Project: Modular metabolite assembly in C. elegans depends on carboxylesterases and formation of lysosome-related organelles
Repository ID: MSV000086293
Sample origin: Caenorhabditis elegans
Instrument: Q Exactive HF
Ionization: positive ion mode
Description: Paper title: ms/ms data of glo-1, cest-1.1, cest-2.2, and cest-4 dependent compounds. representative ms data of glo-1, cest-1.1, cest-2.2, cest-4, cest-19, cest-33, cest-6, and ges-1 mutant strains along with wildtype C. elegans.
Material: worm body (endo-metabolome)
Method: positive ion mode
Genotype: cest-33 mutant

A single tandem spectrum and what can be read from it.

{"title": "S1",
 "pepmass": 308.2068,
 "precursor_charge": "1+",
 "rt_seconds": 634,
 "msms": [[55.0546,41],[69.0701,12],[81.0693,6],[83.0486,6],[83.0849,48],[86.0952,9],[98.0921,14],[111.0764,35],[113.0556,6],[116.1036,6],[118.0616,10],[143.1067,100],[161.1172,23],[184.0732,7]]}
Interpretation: [M+NH4]+ of C14H26O6; a weak lead is COC(=O)CCCCC(C)OC1OC(C)C(O)CC1O or something close to it.
Assigned peaks: 55.0546: C4H7+; 69.0701: C5H9+; 81.0693: C6H9+; 83.0486: C5H7O+; 83.0849: C6H11+; 143.1067: C8H15O2+ (loss of C6H15NO4); 161.1172: C8H17O3+ (loss of C6H13NO3)
Possible structures for C14H26O6 [M+NH4]+ (probability): COC(=O)CCCCC(C)OC1OC(C)C(O)CC1O 41%; other 59%
